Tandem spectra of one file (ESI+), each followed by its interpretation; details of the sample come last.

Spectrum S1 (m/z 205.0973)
91.0278:41 115.0536:52[C9H7+ loss of C2H6N2O2] 116.0594:56 117.0588:59 118.0649:251[C8H8N+ from *c1c[nH]c2ccccc12] 126.0491:40 130.0659:76[C9H8N+ indolylmethyl (quinolinium)] 132.0832:103 135.9441:44 138.0551:60[C7H8NO2+ loss of C4H5N] 142.0674:92 143.0720:100 144.0794:137 146.0609:337[C9H8NO+ loss of C2H5NO] 159.0909:73 170.0625:64 188.0721:999[C11H10NO2+ loss of NH3] 205.0982:138[C11H13N2O2+ precursor]
Which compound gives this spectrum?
[M+H]+ of C11H12N2O2, probably Tryptophan, NC(Cc1c[nH]c2ccccc12)C(=O)O. Likely class: Indoles and derivatives. Confidence 0.89. Elutes at 0.5 min.
Candidates for C11H12N2O2 [M+H]+, with the chance of each: 0.89 Tryptophan, NC(Cc1c[nH]c2ccccc12)C(=O)O; 0.11 something else

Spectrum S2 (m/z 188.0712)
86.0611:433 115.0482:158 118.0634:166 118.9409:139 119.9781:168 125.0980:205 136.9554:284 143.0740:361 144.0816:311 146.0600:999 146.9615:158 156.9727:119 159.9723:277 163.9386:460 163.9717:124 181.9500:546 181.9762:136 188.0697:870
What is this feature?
Composition C11H10NO2+; not identified further. Elutes at 0.5 min.

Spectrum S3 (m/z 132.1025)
86.0561:166 86.0973:999[C5H12N+ loss of CH2O2] 87.1009:78 90.9447:85 109.0129:119 113.9596:109 115.0551:85 132.1031:636[C6H14NO2+ precursor]
Which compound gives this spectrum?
Likely formula C6H13NO2 ([M+H]+, ion C6H14NO2+). Likely class: Carboxylic acids and derivatives. A better scan would help confirm this. Confidence 0.88. Elutes at 0.6 min.
Candidates for C6H13NO2 [M+H]+, with the chance of each: 0.25 Leucine, CC(C)CC(N)C(=O)O; 0.75 something else

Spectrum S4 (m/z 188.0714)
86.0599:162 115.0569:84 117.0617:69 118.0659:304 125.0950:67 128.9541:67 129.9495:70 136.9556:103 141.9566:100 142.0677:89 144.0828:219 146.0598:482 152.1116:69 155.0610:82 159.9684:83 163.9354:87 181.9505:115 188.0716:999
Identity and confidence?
Composition C11H10NO2+; not identified further. Elutes at 0.6 min.

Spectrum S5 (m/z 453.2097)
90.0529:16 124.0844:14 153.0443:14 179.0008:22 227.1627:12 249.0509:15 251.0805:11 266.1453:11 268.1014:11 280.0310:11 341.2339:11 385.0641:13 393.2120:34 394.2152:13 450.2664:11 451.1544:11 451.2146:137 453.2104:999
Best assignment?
Unassigned. Elutes at 0.6 min.

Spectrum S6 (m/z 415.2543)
87.0445:108[C4H7O2+] 89.0607:981[C4H9O2+ from *CCOCCO] 118.0971:58 133.0867:999[C6H13O3+ from *CCOCCOCCO] 134.0870:49 172.0560:51 176.9863:43 177.1106:314 186.1087:42 216.1175:47 221.1403:174[C10H21O5+ from *CCOCCOCCOCCOCCO] 239.1489:69[C10H23O6+ from *OCCOCCOCCOCCOCCO] 287.0984:42[C9H19O10+ loss of C9H20] 312.1604:67 328.2019:45 413.1876:74 413.2437:51 415.2502:201[C18H39O10+ precursor]
Identity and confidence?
[M+H]+ of C18H38O10, probably Nonaethylene glycol, OCCOCCOCCOCCOCCOCCOCCOCCOCCO. A better scan would help confirm this. Confidence 0.76. Elutes at 0.6 min.
Candidates for C18H38O10 [M+H]+, with the chance of each: 0.76 Nonaethylene glycol, OCCOCCOCCOCCOCCOCCOCCOCCOCCO; 0.03 OCCOCCOCCOCCOCCOCC(O)CCC(CO)(CO)CO; 0.21 something else

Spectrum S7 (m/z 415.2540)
86.0953:34 89.0599:772[C4H9O2+ from *CCOCCO] 120.0225:34 133.0861:999[C6H13O3+ from *CCOCCOCCO] 134.0907:37 136.1196:34 175.0950:37 177.1123:313[C8H17O4+ from *CCOCCOCCOCCO] 182.0715:37 205.0987:30 214.1017:30 220.1184:30 283.1906:55[C16H27O4+ loss of C2H12O6] 310.1610:34 371.2164:48 413.1515:32 413.2285:33 415.2537:127[C18H39O10+ precursor]
Annotation?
[M+H]+ of C18H38O10, probably Nonaethylene glycol, OCCOCCOCCOCCOCCOCCOCCOCCOCCO. A better scan would help confirm this. Confidence 0.77. Elutes at 0.7 min.
Candidates for C18H38O10 [M+H]+, with the chance of each: 0.77 Nonaethylene glycol, OCCOCCOCCOCCOCCOCCOCCOCCOCCO; 0.23 something else

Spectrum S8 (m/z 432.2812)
87.0446:105[C4H7O2+] 89.0598:674[C4H9O2+ from *CCOCCO] 103.0389:64[C4H7O3+] 107.0705:133[C4H11O3+ from *OCCOCCO] 133.0852:688 158.0784:56 177.1119:551[C8H17O4+ from *CCOCCOCCOCCO] 221.1378:166[C10H21O5+ from *CCOCCOCCOCCOCCO] 229.0502:59 237.0666:59 239.1588:59 265.1676:71 309.1928:84 327.2036:64[C14H31O8+ from *OCCOCCOCCOCCOCCOCCOCCO] 371.2223:62 415.2548:999[C18H39O10+ loss of NH3] 416.2589:200 432.2858:147[C18H42NO10+ precursor]
Which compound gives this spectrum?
[M+NH4]+ of C18H38O10, probably Nonaethylene glycol, OCCOCCOCCOCCOCCOCCOCCOCCOCCO. Likely class: Organooxygen compounds. Confidence 0.83. Elutes at 0.7 min.
Candidates for C18H38O10 [M+NH4]+, with the chance of each: 0.83 Nonaethylene glycol, OCCOCCOCCOCCOCCOCCOCCOCCOCCO; 0.17 something else

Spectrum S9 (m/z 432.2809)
87.0454:62 89.0593:698[C4H9O2+ from *CCOCCO] 112.1109:81 131.0710:67[C6H11O3+] 133.0862:614[C6H13O3+ from *CCOCCOCCO] 177.1120:450[C8H17O4+ from *CCOCCOCCOCCO] 178.1134:82 221.1385:166[C10H21O5+ from *CCOCCOCCOCCOCCO] 239.1510:56[C10H23O6+ from *OCCOCCOCCOCCOCCO] 265.1656:70 282.0894:56 283.1768:74[C12H27O7+ from *OCCOCCOCCOCCOCCOCCO] 327.2002:120 371.2226:72 397.2288:77 415.2538:999[C18H39O10+ loss of NH3] 416.2593:221 432.2821:127[C18H42NO10+ precursor]
Annotation?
[M+NH4]+ of C18H38O10, probably Nonaethylene glycol, OCCOCCOCCOCCOCCOCCOCCOCCOCCO. Likely class: Organooxygen compounds. Confidence 0.84. Elutes at 0.7 min.
Candidates for C18H38O10 [M+NH4]+, with the chance of each: 0.84 Nonaethylene glycol, OCCOCCOCCOCCOCCOCCOCCOCCOCCO; 0.16 something else

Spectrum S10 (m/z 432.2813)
89.0604:607[C4H9O2+ from *CCOCCO] 103.0423:52 107.0567:43 133.0863:798[C6H13O3+ from *CCOCCOCCO] 134.0905:38 135.1020:46[C6H15O3+ from *CCOCCOCCO] 177.1119:675[C8H17O4+ from *CCOCCOCCOCCO] 192.0743:34 221.1423:119[C13H19NO2+•] 283.1754:62[C12H27O7+ from *OCCOCCOCCOCCOCCOCCO] 284.1776:42 327.1949:97 371.2234:92 396.9747:33 415.2554:999[C18H39O10+ loss of NH3] 416.2537:130 430.1864:38 432.2758:124
What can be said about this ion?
[M+NH4]+ of C18H38O10, probably Nonaethylene glycol, OCCOCCOCCOCCOCCOCCOCCOCCOCCO. Likely class: Organooxygen compounds. Confidence 0.83. Elutes at 0.7 min.
Candidates for C18H38O10 [M+NH4]+, with the chance of each: 0.83 Nonaethylene glycol, OCCOCCOCCOCCOCCOCCOCCOCCOCCO; 0.17 something else

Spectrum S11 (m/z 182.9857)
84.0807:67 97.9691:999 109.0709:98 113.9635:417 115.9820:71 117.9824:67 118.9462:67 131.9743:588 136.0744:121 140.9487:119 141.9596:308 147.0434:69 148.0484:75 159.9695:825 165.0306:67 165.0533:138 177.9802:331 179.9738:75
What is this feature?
Reads as inorganic or metal-containing ion. Confidence 0.80. Elutes at 0.7 min.

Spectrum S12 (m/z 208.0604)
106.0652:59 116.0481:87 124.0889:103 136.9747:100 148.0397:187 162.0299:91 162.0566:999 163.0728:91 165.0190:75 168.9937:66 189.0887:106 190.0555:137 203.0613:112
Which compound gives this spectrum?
Ion formula probably C10H10NO4+. Elutes at 0.7 min.

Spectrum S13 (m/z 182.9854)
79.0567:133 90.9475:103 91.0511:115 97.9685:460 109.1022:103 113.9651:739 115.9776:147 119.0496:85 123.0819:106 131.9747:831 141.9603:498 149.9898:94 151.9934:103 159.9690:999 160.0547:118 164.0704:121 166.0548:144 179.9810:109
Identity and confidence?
Reads as inorganic or metal-containing ion. Confidence 0.80. Elutes at 0.7 min.

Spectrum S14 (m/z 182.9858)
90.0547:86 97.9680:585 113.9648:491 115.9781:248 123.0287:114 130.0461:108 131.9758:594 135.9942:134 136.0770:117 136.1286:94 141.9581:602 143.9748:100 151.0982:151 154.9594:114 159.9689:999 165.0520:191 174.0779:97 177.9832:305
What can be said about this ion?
Reads as inorganic or metal-containing ion. Confidence 0.80. Elutes at 0.7 min.

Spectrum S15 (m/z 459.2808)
89.0602:759[C4H9O2+ from *CCOCCO] 90.0657:172 107.0675:131 133.0857:999[C6H13O3+ from *CCOCCOCCO] 134.0911:133 177.1163:500 200.0915:94 200.9883:94[C3H5O10+] 210.1106:127 221.1479:100 264.1692:96 359.0742:117 376.4454:96 415.2538:129[C18H39O10+ loss of C2H4O] 447.0541:100 457.1263:115 457.1973:98 459.2787:228[C20H43O11+ precursor]
Identity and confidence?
[M+H]+ of C20H42O11, probably decaethylene glycol, OCCOCCOCCOCCOCCOCCOCCOCCOCCOCCO. Likely class: Organooxygen compounds. Confidence 0.82. Elutes at 0.8 min.
Candidates for C20H42O11 [M+H]+, with the chance of each: 0.82 decaethylene glycol, OCCOCCOCCOCCOCCOCCOCCOCCOCCOCCO; 0.18 something else

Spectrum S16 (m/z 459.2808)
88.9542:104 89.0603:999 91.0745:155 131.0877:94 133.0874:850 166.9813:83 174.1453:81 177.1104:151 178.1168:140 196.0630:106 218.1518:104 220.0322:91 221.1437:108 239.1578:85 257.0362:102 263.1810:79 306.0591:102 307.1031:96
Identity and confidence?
[M+H]+ of C20H42O11, probably decaethylene glycol, OCCOCCOCCOCCOCCOCCOCCOCCOCCOCCO. Elutes at 0.8 min.

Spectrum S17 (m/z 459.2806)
89.0603:999[C4H9O2+ from *CCOCCO] 90.0644:48 107.0713:104[C4H11O3+ from *OCCOCCO] 133.0857:942[C6H13O3+ from *CCOCCOCCO] 148.9941:40 177.1127:409[C8H17O4+ from *CCOCCOCCOCCO] 197.0855:39 223.1579:47 235.0961:37 243.1437:35 265.0964:38 277.0539:35 304.0752:46 316.0719:44 370.2449:48 399.0159:35 457.2604:39 459.2835:144[C20H43O11+ precursor]
Annotation?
[M+H]+ of C20H42O11, probably decaethylene glycol, OCCOCCOCCOCCOCCOCCOCCOCCOCCOCCO. Likely class: Organooxygen compounds. Confidence 0.86. Elutes at 0.9 min.
Candidates for C20H42O11 [M+H]+, with the chance of each: 0.86 decaethylene glycol, OCCOCCOCCOCCOCCOCCOCCOCCOCCOCCO; 0.14 something else

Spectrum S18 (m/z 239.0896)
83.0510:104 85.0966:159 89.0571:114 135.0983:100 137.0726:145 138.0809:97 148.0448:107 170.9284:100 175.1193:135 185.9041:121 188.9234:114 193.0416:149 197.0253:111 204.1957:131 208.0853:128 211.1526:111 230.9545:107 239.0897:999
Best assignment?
Ion formula probably C10H16NaO5+. Another ion of the same compound would help confirm this. Some main peaks are unassigned, so the spectrum may be mixed. Elutes at 0.9 min.

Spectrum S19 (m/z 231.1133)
86.0986:82 130.0078:105 143.0725:95 145.9282:71 154.0588:73 157.0909:103 158.0978:999[C11H12N+ loss of C2H3NO2] 159.0960:114 160.1124:84[C11H14N+ loss of C2HNO2] 168.0438:86[C11H6NO+ loss of C2H9NO] 168.0827:135 173.0802:73 186.0462:80 188.0705:148[C11H10NO2+ loss of C2H5N] 196.0724:80 214.0894:286 214.1490:84 231.1123:165[C13H15N2O2+ precursor]
Identity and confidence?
[M+H]+ of C13H14N2O2; a weak lead is Tetrahydroharman-3-carboxylic acid, CC1NC(C(=O)O)Cc2c1[nH]c1ccccc21 or something close to it. Confidence 0.58. Elutes at 0.9 min.
Candidates for C13H14N2O2 [M+H]+, with the chance of each: 0.43 Tetrahydroharman-3-carboxylic acid, CC1NC(C(=O)O)Cc2c1[nH]c1ccccc21; 0.12 N-[2-(2-methyl-1H-indol-3-yl)ethyl]-2-oxoacetamide, Cc1[nH]c2ccccc2c1CCNC(=O)C=O; 0.45 something else

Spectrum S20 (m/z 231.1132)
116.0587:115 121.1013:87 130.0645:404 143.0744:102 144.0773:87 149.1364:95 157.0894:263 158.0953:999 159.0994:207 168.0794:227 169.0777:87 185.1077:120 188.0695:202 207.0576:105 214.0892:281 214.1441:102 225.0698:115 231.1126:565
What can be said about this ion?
Composition C13H15N2O2+; not identified further. Elutes at 0.9 min.

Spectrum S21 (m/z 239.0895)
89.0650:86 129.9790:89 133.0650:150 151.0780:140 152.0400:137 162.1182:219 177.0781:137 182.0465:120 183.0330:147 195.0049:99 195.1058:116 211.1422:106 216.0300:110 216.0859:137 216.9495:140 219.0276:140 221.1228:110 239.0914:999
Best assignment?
Ion formula probably C10H16NaO5+. Another ion of the same compound would help confirm this. Some main peaks are unassigned, so the spectrum may be mixed. Elutes at 0.9 min.

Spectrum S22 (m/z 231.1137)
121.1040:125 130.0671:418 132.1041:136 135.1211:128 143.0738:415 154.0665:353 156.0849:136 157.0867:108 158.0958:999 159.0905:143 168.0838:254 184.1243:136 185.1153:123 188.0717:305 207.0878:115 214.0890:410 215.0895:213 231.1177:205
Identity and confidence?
Composition C13H15N2O2+; not identified further. Elutes at 1.0 min.

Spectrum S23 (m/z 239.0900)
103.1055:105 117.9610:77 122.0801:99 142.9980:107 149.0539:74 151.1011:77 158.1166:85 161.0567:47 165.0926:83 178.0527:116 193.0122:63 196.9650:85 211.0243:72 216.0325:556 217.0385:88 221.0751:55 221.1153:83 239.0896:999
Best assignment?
Ion formula probably C10H16NaO5+. Another ion of the same compound would help confirm this. Elutes at 1.0 min.

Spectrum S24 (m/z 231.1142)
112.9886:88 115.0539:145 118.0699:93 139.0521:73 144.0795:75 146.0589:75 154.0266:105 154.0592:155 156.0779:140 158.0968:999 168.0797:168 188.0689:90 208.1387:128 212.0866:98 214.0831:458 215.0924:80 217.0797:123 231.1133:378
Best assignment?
Likely formula C13H14N2O2 ([M+H]+, ion C13H15N2O2+). Elutes at 1.0 min.

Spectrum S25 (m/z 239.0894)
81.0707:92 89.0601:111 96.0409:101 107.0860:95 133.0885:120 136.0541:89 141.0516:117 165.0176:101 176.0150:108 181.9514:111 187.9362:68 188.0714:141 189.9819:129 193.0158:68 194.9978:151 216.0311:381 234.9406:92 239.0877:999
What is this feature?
By mass alone: 107.0860 C8H11+, 89.0601 C4H9O2+, 81.0707 C6H9+. Possible markers: 89.0601 (polyethylene glycol unit). Elutes at 1.0 min.

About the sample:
Organism or sample type: Homo sapiens
Acquired on: maXis
Study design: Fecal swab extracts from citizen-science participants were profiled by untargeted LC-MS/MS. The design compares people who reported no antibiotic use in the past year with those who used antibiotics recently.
Extract: 90% ethanol
Material: feces (swab extract)
Method: RP C18 LC-MS/MS positive, maXis qTOF
Data set: AMG 500 antibiotics 09222016
